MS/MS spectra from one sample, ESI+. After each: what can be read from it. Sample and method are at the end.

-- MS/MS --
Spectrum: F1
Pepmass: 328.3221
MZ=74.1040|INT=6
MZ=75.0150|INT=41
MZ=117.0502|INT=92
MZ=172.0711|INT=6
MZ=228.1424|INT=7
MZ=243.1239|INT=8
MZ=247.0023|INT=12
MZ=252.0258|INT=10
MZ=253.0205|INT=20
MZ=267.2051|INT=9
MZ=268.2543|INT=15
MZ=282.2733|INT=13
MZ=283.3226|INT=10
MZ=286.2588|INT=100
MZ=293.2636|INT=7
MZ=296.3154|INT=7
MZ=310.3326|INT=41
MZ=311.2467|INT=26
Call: Tentative composition C20H42NO2+. Some main peaks are unassigned, so the spectrum may be mixed. Retention 13.5 min.

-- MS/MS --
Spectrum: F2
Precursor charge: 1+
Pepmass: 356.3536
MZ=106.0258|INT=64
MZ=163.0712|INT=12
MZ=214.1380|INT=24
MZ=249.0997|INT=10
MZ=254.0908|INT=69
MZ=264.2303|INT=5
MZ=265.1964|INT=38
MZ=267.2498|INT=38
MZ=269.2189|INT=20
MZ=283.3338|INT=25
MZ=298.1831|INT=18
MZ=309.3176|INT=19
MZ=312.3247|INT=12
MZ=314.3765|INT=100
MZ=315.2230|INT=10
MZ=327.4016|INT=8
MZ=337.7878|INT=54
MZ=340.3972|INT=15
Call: Tentative composition C22H46NO2+. Some main peaks are unassigned, so the spectrum may be mixed. Retention 13.6 min.

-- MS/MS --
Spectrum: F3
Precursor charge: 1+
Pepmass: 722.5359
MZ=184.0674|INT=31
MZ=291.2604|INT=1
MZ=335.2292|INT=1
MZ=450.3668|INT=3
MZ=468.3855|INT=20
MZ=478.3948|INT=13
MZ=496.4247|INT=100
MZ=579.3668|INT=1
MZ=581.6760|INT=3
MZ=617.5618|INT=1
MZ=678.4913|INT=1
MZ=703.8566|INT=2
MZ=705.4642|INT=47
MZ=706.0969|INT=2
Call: Tentative composition C38H77NO9P+. A better scan would help confirm this. Retention 13.6 min.

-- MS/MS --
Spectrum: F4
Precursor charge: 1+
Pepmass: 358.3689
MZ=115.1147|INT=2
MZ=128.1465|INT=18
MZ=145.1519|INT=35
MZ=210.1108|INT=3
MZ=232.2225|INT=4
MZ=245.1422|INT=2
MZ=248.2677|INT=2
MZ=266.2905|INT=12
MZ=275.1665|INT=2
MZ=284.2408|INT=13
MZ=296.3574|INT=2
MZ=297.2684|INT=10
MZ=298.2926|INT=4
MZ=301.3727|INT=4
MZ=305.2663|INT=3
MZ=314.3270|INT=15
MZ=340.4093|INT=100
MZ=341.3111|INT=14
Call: Tentative composition C22H48NO2+. Some main peaks are unassigned, so the spectrum may be mixed. Retention 13.7 min.

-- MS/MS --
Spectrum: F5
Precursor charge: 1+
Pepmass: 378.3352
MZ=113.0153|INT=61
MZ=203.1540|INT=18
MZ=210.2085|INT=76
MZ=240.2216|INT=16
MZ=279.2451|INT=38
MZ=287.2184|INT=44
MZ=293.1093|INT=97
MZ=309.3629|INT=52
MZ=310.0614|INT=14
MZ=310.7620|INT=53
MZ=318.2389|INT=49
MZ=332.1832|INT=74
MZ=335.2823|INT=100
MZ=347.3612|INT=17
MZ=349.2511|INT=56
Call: Tentative composition C22H45NNaO2+. This ion alone may not settle the call. Some main peaks are unassigned, so the spectrum may be mixed. Retention 13.7 min.

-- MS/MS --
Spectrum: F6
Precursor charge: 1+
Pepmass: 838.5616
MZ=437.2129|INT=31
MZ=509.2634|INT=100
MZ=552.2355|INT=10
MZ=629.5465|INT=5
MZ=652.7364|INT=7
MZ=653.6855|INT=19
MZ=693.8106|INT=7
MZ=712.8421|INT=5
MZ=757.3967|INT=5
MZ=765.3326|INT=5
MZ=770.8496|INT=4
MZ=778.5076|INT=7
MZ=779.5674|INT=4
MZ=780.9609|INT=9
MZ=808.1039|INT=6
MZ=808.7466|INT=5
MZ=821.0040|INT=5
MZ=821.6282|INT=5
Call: Tentative composition C46H81NO10P+. Retention 13.7 min.

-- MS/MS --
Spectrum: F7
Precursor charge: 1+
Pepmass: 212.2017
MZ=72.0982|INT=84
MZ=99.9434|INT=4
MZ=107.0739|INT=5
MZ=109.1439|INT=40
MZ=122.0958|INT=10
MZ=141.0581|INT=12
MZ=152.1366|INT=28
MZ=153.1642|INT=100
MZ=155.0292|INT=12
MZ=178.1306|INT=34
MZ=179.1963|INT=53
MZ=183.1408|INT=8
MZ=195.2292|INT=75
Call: Tentative composition C13H26NO+. Some main peaks are unassigned, so the spectrum may be mixed. Retention 13.8 min.

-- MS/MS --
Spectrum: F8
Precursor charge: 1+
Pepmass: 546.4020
MZ=121.0650|INT=32 = C8H9O+
MZ=129.8267|INT=5
MZ=133.0864|INT=100
MZ=147.0806|INT=13 = C10H11O+
MZ=165.0919|INT=44 = C10H13O2+
MZ=177.1128|INT=26
MZ=193.1243|INT=6
MZ=209.1176|INT=30 = C12H17O3+
MZ=212.9846|INT=5
MZ=218.9451|INT=5
MZ=247.2068|INT=33 = C17H27O+
MZ=249.9202|INT=5
MZ=273.2225|INT=9 = C19H29O+
MZ=290.9156|INT=6
MZ=291.2333|INT=70 = C19H31O2+
MZ=334.3448|INT=6
MZ=402.0778|INT=5
MZ=403.2351|INT=17 = C20H35O8+
Call: [M+NH4]+ of C29H52O8; a weak lead is CCCCCCCCCc1ccc(OCCOCCOCCOCCOCCOCCOCCO)cc1 or something close to it. (p = 0.51). Retention 13.8 min.
Chance of each structure for C29H52O8 [M+NH4]+: CCCCCCCCCc1ccc(OCCOCCOCCOCCOCCOCCOCCO)cc1: 21%; CCCCCCC(C)(C)c1ccc(OCCOCCOCCOCCOCCOCCOCCO)cc1: 17%; other: 62%

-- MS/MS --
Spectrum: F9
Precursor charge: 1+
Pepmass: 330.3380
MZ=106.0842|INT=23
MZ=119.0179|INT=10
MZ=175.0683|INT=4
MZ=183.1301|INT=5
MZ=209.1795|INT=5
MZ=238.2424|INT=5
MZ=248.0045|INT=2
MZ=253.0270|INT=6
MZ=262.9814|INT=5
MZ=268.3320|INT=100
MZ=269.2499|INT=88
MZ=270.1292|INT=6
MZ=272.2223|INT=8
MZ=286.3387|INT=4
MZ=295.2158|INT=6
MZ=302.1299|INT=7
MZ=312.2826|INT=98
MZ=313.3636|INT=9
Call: Tentative composition C20H44NO2+. A better scan would help confirm this. Some main peaks are unassigned, so the spectrum may be mixed. Retention 13.8 min.

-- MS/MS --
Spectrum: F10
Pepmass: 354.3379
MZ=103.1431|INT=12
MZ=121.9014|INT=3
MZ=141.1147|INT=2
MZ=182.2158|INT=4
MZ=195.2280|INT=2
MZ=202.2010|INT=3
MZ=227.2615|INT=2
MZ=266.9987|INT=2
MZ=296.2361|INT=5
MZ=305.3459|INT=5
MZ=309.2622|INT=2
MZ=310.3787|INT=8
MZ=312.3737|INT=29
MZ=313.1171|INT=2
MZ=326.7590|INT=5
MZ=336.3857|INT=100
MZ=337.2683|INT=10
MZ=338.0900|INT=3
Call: Tentative composition C22H44NO2+. A better scan would help confirm this. Some main peaks are unassigned, so the spectrum may be mixed. Retention 13.8 min.

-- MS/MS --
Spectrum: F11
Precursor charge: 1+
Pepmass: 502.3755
MZ=121.0649|INT=39 = C8H9O+
MZ=132.1211|INT=6
MZ=133.0865|INT=100
MZ=153.1673|INT=7
MZ=165.0917|INT=52 = C10H13O2+
MZ=177.1129|INT=33
MZ=181.8664|INT=7
MZ=209.1188|INT=35 = C12H17O3+
MZ=245.1219|INT=6
MZ=247.2062|INT=36 = C17H27O+
MZ=269.1400|INT=7 = C14H21O5+
MZ=291.2333|INT=58
MZ=305.8424|INT=10
MZ=348.8414|INT=7
MZ=359.2064|INT=40
MZ=485.3484|INT=9 = C27H49O7+ loss of NH3
Call: [M+NH4]+ of C27H48O7; a weak lead is CCCCCCCCCc1ccc(OCCOCCOCCOCCOCCOCCO)cc1 or something close to it. Class: Benzene and substituted derivatives. (p = 0.51). Retention 13.8 min.
Chance of each structure for C27H48O7 [M+NH4]+: CCCCCCCCCc1ccc(OCCOCCOCCOCCOCCOCCO)cc1: 37%; CCCCCCC(C)(C)c1ccc(OCCOCCOCCOCCOCCOCCO)cc1: 29%; CCC(C)CCC(CC)c1ccc(OCCOCCOCCOCCOCCOCCO)cc1: 4%; other: 30%

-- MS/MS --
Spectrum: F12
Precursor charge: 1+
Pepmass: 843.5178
MZ=95.0858|INT=3
MZ=120.9667|INT=21
MZ=121.1013|INT=3
MZ=176.9933|INT=3
MZ=195.0036|INT=7 = C3H9NaO6P+
MZ=339.2907|INT=39 = C21H39O3+
MZ=361.2729|INT=5 = C21H38NaO3+
MZ=385.2755|INT=30 = C25H37O3+
MZ=388.2870|INT=3
MZ=407.2573|INT=29
MZ=425.2682|INT=5
MZ=428.5234|INT=2
MZ=459.2492|INT=25 = C21H41NaO7P+
MZ=460.8199|INT=2
MZ=487.2256|INT=10 = C27H36O6P+
MZ=505.2342|INT=100 = C25H39NaO7P+
MZ=567.6063|INT=3
MZ=843.5162|INT=2 = C46H77NaO10P+ precursor
Call: Tentative composition C46H77NaO10P+. Retention 13.8 min.

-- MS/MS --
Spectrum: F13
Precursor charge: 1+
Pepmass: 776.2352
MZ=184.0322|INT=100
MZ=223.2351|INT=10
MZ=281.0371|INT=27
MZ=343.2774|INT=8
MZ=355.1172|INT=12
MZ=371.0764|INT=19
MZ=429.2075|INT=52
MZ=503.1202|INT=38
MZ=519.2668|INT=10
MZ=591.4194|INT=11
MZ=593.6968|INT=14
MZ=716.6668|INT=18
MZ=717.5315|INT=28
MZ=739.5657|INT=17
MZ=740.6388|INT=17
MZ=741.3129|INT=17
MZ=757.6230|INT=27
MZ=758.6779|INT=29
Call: Reads as siloxane background ion. A better scan would help confirm this. (p = 0.93). Retention 13.9 min.

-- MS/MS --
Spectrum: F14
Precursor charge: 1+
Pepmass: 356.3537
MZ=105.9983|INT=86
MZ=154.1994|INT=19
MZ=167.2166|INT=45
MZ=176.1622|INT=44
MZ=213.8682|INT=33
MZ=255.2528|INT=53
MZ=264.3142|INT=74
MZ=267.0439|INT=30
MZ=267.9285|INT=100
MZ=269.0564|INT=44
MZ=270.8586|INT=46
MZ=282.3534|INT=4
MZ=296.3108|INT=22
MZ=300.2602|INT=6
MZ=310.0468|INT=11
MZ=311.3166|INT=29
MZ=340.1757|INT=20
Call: Tentative composition C22H46NO2+. Some main peaks are unassigned, so the spectrum may be mixed. Retention 14.0 min.

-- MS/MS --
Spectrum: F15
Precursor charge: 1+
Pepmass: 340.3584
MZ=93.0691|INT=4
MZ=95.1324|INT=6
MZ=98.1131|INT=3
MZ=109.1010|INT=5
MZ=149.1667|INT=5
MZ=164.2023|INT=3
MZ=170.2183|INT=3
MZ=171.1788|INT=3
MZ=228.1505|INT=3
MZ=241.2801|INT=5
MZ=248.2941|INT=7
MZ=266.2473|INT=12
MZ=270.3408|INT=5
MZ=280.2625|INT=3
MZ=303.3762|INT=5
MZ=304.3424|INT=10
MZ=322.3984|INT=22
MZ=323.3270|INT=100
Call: Tentative composition C22H46NO+. A better scan would help confirm this. Retention 14.1 min.

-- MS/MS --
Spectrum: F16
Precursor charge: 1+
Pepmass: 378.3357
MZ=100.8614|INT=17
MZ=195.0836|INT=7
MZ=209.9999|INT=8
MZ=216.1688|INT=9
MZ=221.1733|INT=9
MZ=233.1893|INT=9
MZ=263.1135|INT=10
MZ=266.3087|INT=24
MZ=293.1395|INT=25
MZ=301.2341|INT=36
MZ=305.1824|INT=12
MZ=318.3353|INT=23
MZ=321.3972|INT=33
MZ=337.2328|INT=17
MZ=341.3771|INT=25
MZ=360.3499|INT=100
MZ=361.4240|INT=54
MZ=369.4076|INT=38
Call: Composition C22H45NNaO2+; not identified further. This ion alone may not settle the call. Some main peaks are unassigned, so the spectrum may be mixed. Retention 14.1 min.

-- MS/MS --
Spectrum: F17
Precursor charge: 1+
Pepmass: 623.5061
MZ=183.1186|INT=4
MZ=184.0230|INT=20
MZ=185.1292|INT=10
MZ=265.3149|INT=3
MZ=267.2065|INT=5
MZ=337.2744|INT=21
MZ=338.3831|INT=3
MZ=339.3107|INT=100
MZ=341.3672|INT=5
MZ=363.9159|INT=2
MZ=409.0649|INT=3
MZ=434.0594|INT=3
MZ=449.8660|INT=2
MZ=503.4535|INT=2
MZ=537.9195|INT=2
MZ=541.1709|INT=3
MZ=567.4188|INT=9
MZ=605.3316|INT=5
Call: Composition C41H67O4+; not identified further. A better scan would help confirm this. Some main peaks are unassigned, so the spectrum may be mixed. Retention 14.2 min.

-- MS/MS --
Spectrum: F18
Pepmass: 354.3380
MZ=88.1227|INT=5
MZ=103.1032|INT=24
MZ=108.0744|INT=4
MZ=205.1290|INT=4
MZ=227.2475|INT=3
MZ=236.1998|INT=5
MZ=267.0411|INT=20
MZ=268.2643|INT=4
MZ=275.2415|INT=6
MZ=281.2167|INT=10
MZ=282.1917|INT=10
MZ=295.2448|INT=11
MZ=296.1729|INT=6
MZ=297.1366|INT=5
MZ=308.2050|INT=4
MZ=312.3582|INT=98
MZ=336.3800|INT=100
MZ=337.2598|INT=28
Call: Tentative composition C22H44NO2+. A better scan would help confirm this. Some main peaks are unassigned, so the spectrum may be mixed. Retention 14.2 min.

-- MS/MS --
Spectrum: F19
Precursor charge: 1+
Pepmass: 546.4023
MZ=121.0652|INT=29 = C8H9O+
MZ=133.0865|INT=100
MZ=141.0366|INT=5
MZ=147.0812|INT=6 = C10H11O+
MZ=149.0972|INT=8 = C10H13O+
MZ=155.8834|INT=5
MZ=156.1344|INT=5
MZ=165.0917|INT=35 = C10H13O2+
MZ=177.1129|INT=20
MZ=209.1181|INT=16 = C12H17O3+
MZ=247.0192|INT=5
MZ=247.2070|INT=40 = C17H27O+
MZ=273.2238|INT=6
MZ=291.2331|INT=71 = C19H31O2+
MZ=308.6811|INT=5
MZ=323.9964|INT=6
MZ=397.7675|INT=5
MZ=403.2332|INT=15 = C20H35O8+
Call: [M+NH4]+ of C29H52O8; a weak lead is CCCCCCCCCc1ccc(OCCOCCOCCOCCOCCOCCOCCO)cc1 or something close to it. (p = 0.51). Retention 14.2 min.
Chance of each structure for C29H52O8 [M+NH4]+: CCCCCCCCCc1ccc(OCCOCCOCCOCCOCCOCCOCCO)cc1: 21%; CCCCCCC(C)(C)c1ccc(OCCOCCOCCOCCOCCOCCOCCO)cc1: 17%; other: 62%

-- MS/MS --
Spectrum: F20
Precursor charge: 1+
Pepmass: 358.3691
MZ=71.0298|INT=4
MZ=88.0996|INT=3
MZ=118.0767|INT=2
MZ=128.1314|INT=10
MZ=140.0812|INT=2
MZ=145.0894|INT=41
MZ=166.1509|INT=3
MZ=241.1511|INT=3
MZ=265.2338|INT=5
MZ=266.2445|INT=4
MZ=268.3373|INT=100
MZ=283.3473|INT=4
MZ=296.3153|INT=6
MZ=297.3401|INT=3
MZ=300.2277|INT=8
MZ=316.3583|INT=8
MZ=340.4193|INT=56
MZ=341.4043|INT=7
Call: Tentative composition C22H48NO2+. Some main peaks are unassigned, so the spectrum may be mixed. Retention 14.2 min.

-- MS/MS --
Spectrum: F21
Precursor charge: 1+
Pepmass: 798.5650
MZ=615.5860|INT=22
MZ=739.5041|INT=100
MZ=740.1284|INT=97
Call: Tentative composition C42H82NNaO9P+. A better scan would help confirm this. Some main peaks are unassigned, so the spectrum may be mixed. Retention 14.3 min.

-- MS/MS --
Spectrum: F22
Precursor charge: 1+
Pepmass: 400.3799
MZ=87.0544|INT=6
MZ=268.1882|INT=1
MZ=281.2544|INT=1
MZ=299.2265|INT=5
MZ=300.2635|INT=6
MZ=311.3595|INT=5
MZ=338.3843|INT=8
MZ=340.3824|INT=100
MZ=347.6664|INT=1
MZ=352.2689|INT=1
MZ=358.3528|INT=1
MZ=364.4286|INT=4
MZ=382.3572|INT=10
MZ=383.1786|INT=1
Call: Tentative composition C24H50NO3+. Some main peaks are unassigned, so the spectrum may be mixed. Retention 14.4 min.

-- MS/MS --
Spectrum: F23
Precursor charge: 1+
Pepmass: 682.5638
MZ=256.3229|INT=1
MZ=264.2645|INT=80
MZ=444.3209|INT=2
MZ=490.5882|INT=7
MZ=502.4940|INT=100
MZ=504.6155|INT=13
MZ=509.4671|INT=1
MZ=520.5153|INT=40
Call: Composition C40H76NO7+; not identified further. A better scan would help confirm this. Retention 14.4 min.

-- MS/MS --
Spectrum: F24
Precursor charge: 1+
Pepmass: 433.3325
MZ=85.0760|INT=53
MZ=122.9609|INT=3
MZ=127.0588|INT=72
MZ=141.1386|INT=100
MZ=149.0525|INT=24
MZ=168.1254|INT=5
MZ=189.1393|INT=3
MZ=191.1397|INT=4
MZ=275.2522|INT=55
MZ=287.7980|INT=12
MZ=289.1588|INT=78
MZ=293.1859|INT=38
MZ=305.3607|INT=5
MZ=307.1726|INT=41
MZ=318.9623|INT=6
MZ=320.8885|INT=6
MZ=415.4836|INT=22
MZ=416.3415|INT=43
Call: Tentative composition C27H45O4+. A better scan would help confirm this. Some main peaks are unassigned, so the spectrum may be mixed. Retention 14.5 min.

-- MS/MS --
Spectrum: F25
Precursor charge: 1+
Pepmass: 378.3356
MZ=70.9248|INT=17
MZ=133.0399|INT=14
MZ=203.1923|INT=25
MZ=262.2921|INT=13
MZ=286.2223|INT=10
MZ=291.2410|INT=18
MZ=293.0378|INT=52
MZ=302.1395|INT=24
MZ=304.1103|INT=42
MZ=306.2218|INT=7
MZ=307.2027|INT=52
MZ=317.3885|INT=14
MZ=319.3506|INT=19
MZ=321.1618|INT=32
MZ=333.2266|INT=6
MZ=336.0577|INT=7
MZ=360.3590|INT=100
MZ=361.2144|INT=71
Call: Composition C22H45NNaO2+; not identified further. This ion alone may not settle the call. Some main peaks are unassigned, so the spectrum may be mixed. Retention 14.5 min.

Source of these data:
Species: Homo sapiens
MS platform: LTQ Orbitrap Velos
Study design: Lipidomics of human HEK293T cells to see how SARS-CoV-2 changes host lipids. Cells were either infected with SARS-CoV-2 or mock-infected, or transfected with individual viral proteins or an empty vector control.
This injection: treatment: viral protein NSP11 plasmid; time: 48 h; strain: HEK293T; material: cells
Title: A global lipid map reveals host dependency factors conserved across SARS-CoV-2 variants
